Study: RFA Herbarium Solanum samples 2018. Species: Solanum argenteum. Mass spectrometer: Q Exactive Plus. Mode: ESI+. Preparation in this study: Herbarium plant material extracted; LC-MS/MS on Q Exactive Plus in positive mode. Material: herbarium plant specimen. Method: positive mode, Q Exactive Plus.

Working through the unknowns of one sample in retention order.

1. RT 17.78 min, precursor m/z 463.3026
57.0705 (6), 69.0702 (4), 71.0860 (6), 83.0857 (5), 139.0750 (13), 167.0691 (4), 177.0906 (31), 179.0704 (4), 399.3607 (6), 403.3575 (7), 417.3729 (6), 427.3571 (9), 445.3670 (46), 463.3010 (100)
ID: Composition C25H44NaO6+; not identified further. This ion alone may not settle the call.

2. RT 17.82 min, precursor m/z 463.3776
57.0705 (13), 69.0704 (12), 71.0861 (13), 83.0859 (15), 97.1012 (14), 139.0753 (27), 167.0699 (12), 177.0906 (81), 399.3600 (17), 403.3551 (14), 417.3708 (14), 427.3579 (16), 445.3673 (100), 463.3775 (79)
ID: Likely formula C29H50O4 ([M+H]+, ion C29H51O4+).
Assigned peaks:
- 57.0705 C4H9+
- 69.0704 C5H9+
- 71.0861 C5H11+
- 83.0859 C6H11+
- 97.1012 C7H13+
- 139.0753 C8H11O2+
- 167.0699 C9H11O3+
- 177.0906 C11H13O2+
- 445.3673 C29H49O3+ (loss of H2O)
- 463.3775 C29H51O4+ precursor
Candidates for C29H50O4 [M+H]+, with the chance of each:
- CC1=C(C)C(=O)C2(CCC(C)(O)CCCC(C)CCCC(C)CCCC(C)C)OC2(C)C1=O, p=0.12
- Alpha-Tocospiro A, CC(=O)C1(O)C(C)=C(C)C(=O)C12CCC(C)(CCCC(C)CCCC(C)CCCC(C)C)O2, p=0.11
- CC1=C(CCC(C)(O)CCCC(C)CCCC(C)CCCC(C)C)C(=O)C2(C)OC2(C)C1=O, p=0.11
- CC(=O)C12OC(C)(CCCC(C)CCCC(C)CCCC(C)C)CCC1(O)C(=O)C(C)=C2C, p=0.05
- CC1=C2CCC(C)(CCCC(C)CCCC(C)CCCC(C)C)OC23OC3(C)C(C)(O)C1=O, p=0.03
- not listed, p=0.58

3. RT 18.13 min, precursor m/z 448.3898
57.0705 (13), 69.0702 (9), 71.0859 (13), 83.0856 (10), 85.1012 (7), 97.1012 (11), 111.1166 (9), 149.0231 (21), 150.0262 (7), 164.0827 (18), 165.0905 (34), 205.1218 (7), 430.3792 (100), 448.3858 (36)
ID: Losses from the precursor: H2O to 430.3792. By mass alone: 111.1166 C8H15+, 97.1012 C7H13+, 85.1012 C6H13+, 83.0856 C6H11+, 69.0702 C5H9+. Ranked ion formulas (unconfirmed): C27H50N3O2+ (score 0.23, explains 60%). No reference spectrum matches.

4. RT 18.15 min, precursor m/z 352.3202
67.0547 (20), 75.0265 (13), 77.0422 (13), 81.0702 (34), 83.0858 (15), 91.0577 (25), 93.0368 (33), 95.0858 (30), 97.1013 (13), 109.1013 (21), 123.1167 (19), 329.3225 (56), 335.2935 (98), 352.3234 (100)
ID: Losses from the precursor: NH3 to 335.2935. By mass alone: 123.1167 C9H15+, 109.1013 C8H13+, 97.1013 C7H13+, 95.0858 C7H11+, 83.0858 C6H11+, 81.0702 C6H9+. Formula: undetermined. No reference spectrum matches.

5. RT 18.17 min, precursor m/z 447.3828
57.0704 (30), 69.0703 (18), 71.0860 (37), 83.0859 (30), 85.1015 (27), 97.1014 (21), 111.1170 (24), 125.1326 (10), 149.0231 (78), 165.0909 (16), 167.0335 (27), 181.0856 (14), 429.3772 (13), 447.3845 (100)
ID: Composition C29H51O3+; not identified further. Likely class: Prenol lipids.
Assigned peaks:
- 57.0704 C4H9+
- 69.0703 C5H9+
- 71.0860 C5H11+
- 83.0859 C6H11+
- 85.1015 C6H13+
- 97.1014 C7H13+
- 111.1170 C8H15+
- 125.1326 C9H17+
- 165.0909 C10H13O2+
- 181.0856 C10H13O3+
- 447.3845 C29H51O3+ precursor
Candidates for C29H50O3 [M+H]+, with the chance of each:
- Tocopherylquinone, CC1=C(C)C(=O)C(CCC(C)(O)CCCC(C)CCCC(C)CCCC(C)C)=C(C)C1=O, p=0.30
- Cc1c(O)c(C)c2c(c1CO)OC(C)(CCCC(C)CCCC(C)CCCC(C)C)CC2, p=0.16
- CC1=C(C)C2(O)OC(C)(CCCC(C)CCCC(C)CCCC(C)C)CCC2=C(C)C1=O, p=0.10
- CC1=C(C)C2=C(CCC(C)(CCCC(C)CCCC(C)CCCC(C)C)O2)C(C)(O)C1=O, p=0.07
- Cc1c(C)c2c(c(C)c1OO)CCC(C)(CCCC(C)CCCC(C)CCCC(C)C)O2, p=0.06
- not listed, p=0.31

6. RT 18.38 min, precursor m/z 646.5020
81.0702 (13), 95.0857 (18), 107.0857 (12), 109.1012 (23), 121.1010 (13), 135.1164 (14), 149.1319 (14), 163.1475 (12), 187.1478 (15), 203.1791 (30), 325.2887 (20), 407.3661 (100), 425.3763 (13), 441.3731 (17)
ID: Ranked ion formulas (unconfirmed): C39H68NO6+ (score 0.53, explains 100%). Top candidate: [M+NH4]+ of C39H64O6. Under C39H68NO6+: fragments: 441.3731 C30H49O2+, 425.3763 C30H49O+, 407.3661 C30H47+, 325.2887 C24H37+, 203.1791 C15H23+, 187.1478 C14H19+, 163.1475 C12H19+, 149.1319 C11H17+, 135.1164 C10H15+, 121.1010 C9H13+, 109.1012 C8H13+, 107.0857 C8H11+, 95.0857 C7H11+, 81.0702 C6H9+. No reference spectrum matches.

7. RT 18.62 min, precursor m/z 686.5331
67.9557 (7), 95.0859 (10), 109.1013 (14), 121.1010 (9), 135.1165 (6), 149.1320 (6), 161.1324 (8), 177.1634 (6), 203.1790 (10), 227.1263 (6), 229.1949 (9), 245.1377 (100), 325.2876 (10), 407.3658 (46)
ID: By mass alone: 161.1324 C12H17+, 149.1320 C11H17+, 135.1165 C10H15+, 121.1010 C9H13+, 109.1013 C8H13+. Ranked ion formulas (unconfirmed): C42H72NO6+ (score 0.42, explains 79%). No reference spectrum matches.

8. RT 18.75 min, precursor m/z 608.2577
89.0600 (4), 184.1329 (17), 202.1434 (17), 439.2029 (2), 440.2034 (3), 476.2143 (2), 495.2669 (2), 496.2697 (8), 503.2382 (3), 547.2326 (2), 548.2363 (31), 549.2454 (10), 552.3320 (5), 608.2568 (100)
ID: Tentative composition C35H35N4O6+. The selected precursor is its M+1 isotope peak.

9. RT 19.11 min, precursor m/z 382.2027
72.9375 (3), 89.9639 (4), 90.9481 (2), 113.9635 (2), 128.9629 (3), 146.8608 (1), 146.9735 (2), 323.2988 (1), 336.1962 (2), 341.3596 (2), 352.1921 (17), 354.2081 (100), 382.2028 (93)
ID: Losses from the precursor: CO to 354.2081, CH2O to 352.1921. Formula: undetermined. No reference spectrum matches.

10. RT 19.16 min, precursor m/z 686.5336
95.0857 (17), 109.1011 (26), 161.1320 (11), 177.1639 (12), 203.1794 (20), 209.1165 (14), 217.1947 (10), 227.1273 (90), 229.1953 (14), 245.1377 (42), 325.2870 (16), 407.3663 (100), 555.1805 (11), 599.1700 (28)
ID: Ranked ion formulas (unconfirmed): C42H72NO6+ (score 0.79, explains 86%). Under C42H72NO6+: peaks explained: 407.3663 C30H47+, 245.1377 C12H21O5+, 229.1953 C17H25+, 227.1273 C12H19O4+, 217.1947 C16H25+, 209.1165 C12H17O3+, 203.1794 C15H23+, 177.1639 C13H21+, 161.1320 C12H17+, 109.1011 C8H13+, 95.0857 C7H11+. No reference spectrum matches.

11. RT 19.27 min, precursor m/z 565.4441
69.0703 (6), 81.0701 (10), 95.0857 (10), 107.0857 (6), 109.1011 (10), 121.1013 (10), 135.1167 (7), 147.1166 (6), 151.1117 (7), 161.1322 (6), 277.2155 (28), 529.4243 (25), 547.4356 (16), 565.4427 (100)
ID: Likely formula C32H62O6 ([M+Na]+, ion C32H62NaO6+). This ion alone may not settle the call.
Assigned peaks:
- 69.0703 C5H9+
- 81.0701 C6H9+
- 95.0857 C7H11+
- 107.0857 C8H11+
- 109.1011 C8H13+
- 121.1013 C9H13+
- 135.1167 C10H15+
- 147.1166 C11H15+
- 151.1117 C10H15O+
- 161.1322 C12H17+
- 277.2155 C18H29O2+
- 565.4427 C32H62NaO6+ precursor

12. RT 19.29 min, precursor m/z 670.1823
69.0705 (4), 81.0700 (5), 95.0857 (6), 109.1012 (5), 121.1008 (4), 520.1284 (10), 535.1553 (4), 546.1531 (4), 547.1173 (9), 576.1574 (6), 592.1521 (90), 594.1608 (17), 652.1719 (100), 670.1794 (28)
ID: Losses from the precursor: H2O to 652.1719. By mass alone: 95.0857 C7H11+. Formula: undetermined. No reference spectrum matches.

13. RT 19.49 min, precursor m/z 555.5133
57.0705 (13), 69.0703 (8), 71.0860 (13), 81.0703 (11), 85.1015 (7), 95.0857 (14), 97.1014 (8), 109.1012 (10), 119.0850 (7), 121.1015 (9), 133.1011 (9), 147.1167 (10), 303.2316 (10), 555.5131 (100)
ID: By mass alone: 147.1167 C11H15+, 133.1011 C10H13+, 121.1015 C9H13+, 119.0850 C9H11+, 109.1012 C8H13+, 97.1014 C7H13+, 95.0857 C7H11+, 85.1015 C6H13+, 81.0703 C6H9+. Formula: undetermined. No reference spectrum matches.

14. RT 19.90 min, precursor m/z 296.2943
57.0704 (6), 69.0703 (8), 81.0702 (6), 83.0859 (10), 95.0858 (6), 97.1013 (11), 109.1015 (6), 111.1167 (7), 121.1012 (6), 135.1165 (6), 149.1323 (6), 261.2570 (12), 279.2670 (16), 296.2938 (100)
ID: A weak lead: FA 19:1 amide, C19H37NO, [M+H]+.
Assigned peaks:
- 57.0704 C4H9+
- 69.0703 C5H9+
- 81.0702 C6H9+
- 83.0859 C6H11+
- 95.0858 C7H11+
- 97.1013 C7H13+
- 109.1015 C8H13+
- 111.1167 C8H15+
- 121.1012 C9H13+
- 135.1165 C10H15+
- 149.1323 C11H17+
- 261.2570 C19H33+ (loss of H2O + NH3)
- 279.2670 C19H35O+ (loss of NH3)
- 296.2938 C19H38NO+ precursor

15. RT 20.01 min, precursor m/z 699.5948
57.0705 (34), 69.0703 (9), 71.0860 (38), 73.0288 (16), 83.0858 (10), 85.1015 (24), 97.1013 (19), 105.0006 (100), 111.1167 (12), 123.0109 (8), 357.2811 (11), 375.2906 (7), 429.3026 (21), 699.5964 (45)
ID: Likely formula C42H82O5S ([M+H]+, ion C42H83O5S+). Likely class: Carboxylic acids and derivatives.
Assigned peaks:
- 57.0705 C4H9+
- 69.0703 C5H9+
- 71.0860 C5H11+
- 73.0288 C3H5O2+
- 83.0858 C6H11+
- 85.1015 C6H13+
- 97.1013 C7H13+
- 105.0006 C3H5O2S+
- 111.1167 C8H15+
- 123.0109 C3H7O3S+
- 357.2811 C21H41O2S+
- 429.3026 C24H45O4S+
- 699.5964 C42H83O5S+ precursor
Candidates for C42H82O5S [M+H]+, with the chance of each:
- octadecyl 3-(3-octadecoxy-3-oxopropyl)sulfinylpropanoate, CCCCCCCCCCCCCCCCCCOC(=O)CCS(=O)CCC(=O)OCCCCCCCCCCCCCCCCCC, p=0.30
- CC(C)CCCCCCCCCCCCCCCOC(=O)CC[S+]([O-])CCC(=O)OCCCCCCCCCCCCCCCC(C)C (in silico), p=0.03
- not listed, p=0.67

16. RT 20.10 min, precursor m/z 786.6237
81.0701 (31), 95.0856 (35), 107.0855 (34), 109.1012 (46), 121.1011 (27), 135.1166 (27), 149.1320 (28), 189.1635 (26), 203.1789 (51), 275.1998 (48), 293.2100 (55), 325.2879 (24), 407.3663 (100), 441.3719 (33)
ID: By mass alone: 149.1320 C11H17+, 135.1166 C10H15+, 121.1011 C9H13+, 109.1012 C8H13+, 107.0855 C8H11+, 95.0856 C7H11+, 81.0701 C6H9+. Formula: undetermined. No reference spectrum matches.

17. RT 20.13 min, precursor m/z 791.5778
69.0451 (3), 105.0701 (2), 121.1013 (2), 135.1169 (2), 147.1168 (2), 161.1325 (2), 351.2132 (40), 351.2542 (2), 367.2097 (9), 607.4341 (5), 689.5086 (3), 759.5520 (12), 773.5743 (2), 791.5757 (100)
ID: Losses from the precursor: CH4O to 759.5520. By mass alone: 135.1169 C10H15+, 121.1013 C9H13+, 105.0701 C8H9+. Formula: undetermined. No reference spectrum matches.

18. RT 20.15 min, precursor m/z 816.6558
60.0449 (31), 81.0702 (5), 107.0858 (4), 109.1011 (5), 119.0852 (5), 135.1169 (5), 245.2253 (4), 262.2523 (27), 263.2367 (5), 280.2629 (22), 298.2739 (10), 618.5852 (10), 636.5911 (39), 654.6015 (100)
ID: A weak lead: HexCer 40:1;O4, C46H89NO10, [M+H]+.
Assigned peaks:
- 60.0449 C2H6NO+
- 81.0702 C6H9+
- 109.1011 C8H13+
- 119.0852 C9H11+
- 135.1169 C10H15+
- 262.2523 C18H32N+
- 263.2367 C18H31O+
- 280.2629 C18H34NO+
- 298.2739 C18H36NO2+
- 636.5911 C40H78NO4+
- 654.6015 C40H80NO5+

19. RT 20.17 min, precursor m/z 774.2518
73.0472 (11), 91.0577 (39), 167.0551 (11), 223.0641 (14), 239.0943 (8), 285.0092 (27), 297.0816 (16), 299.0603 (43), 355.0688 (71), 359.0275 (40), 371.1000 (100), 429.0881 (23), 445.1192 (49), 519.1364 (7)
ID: Likely siloxane background ion.

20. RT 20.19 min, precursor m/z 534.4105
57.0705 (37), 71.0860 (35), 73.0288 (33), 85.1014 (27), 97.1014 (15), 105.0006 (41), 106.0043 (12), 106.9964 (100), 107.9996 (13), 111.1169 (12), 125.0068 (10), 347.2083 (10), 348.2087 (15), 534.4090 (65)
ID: By mass alone: 111.1169 C8H15+, 97.1014 C7H13+, 85.1014 C6H13+. Formula: undetermined. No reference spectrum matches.

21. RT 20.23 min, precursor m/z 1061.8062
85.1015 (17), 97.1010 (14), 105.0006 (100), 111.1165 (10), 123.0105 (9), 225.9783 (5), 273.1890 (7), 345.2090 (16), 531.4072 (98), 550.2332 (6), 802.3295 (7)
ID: Tentative composition C60H117O10S2+.
Assigned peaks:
- 85.1015 C6H13+
- 97.1010 C7H13+
- 105.0006 C3H5O2S+
- 111.1165 C8H15+
- 123.0105 C3H7O3S+
- 345.2090 C18H33O4S+

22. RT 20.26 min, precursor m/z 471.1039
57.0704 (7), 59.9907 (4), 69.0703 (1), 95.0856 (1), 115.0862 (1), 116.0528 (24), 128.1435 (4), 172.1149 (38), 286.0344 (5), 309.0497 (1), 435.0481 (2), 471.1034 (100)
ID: Probably not a sample metabolite as such: aluminium adduct ion, AlC17H25O12Na+.

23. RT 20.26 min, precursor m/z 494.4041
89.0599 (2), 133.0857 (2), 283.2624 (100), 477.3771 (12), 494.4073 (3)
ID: Composition C26H56NO7+; not identified further. Much of the strong signal is not assigned to this ion.

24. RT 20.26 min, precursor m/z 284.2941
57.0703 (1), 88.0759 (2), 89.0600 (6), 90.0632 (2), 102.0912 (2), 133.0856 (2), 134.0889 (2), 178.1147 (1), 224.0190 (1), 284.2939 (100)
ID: By mass alone: 102.0912 C5H12NO+, 88.0759 C4H10NO+, 57.0703 C4H9+. Formula: undetermined. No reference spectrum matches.

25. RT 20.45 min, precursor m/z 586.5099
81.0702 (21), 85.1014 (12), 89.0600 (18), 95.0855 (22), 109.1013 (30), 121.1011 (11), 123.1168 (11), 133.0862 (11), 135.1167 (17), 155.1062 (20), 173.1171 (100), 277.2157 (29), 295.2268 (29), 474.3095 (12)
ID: By mass alone: 173.1171 C9H17O3+, 155.1062 C9H15O2+, 135.1167 C10H15+, 133.0862 C6H13O3+, 123.1168 C9H15+, 121.1011 C9H13+, 109.1013 C8H13+, 95.0855 C7H11+, 89.0600 C4H9O2+, 85.1014 C6H13+, 81.0702 C6H9+. Often a marker: 89.0600 (polyethylene glycol unit); isomers are possible. Formula: undetermined. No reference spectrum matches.

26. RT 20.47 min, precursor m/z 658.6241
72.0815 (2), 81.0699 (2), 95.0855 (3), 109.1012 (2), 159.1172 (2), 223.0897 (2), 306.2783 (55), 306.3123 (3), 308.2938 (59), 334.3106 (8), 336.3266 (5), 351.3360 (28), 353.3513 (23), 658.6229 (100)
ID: Ranked ion formulas (unconfirmed): C42H80N3O2+ (score 0.18, explains 80%). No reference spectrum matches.

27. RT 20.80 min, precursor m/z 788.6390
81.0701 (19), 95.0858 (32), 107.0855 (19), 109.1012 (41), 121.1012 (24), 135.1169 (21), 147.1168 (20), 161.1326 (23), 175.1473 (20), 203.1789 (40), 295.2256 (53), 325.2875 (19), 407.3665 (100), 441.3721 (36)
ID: By mass alone: 161.1326 C12H17+, 147.1168 C11H15+, 135.1169 C10H15+, 121.1012 C9H13+, 109.1012 C8H13+, 107.0855 C8H11+, 95.0858 C7H11+, 81.0701 C6H9+. Formula: undetermined. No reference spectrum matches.

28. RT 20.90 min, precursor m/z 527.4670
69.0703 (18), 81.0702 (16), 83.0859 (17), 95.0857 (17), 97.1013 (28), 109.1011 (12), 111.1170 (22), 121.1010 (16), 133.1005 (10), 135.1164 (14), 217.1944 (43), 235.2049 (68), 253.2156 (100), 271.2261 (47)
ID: Likely formula C32H62O5 ([M+H]+, ion C32H63O5+).
Assigned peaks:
- 69.0703 C5H9+
- 81.0702 C6H9+
- 83.0859 C6H11+
- 95.0857 C7H11+
- 97.1013 C7H13+
- 109.1011 C8H13+
- 111.1170 C8H15+
- 121.1010 C9H13+
- 133.1005 C10H13+
- 135.1164 C10H15+
- 217.1944 C16H25+
- 235.2049 C16H27O+
- 253.2156 C16H29O2+
- 271.2261 C16H31O3+

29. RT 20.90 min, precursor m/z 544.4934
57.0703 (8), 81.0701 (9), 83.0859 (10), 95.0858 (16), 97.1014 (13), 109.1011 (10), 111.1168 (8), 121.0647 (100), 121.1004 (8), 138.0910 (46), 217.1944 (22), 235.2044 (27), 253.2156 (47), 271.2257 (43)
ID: Tentative composition C32H66NO5+. This ion alone may not settle the call.
Assigned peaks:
- 57.0703 C4H9+
- 81.0701 C6H9+
- 83.0859 C6H11+
- 95.0858 C7H11+
- 97.1014 C7H13+
- 109.1011 C8H13+
- 111.1168 C8H15+
- 121.0647 C8H9O+
- 121.1004 C9H13+
- 217.1944 C16H25+
- 235.2044 C16H27O+
- 253.2156 C16H29O2+
- 271.2257 C16H31O3+
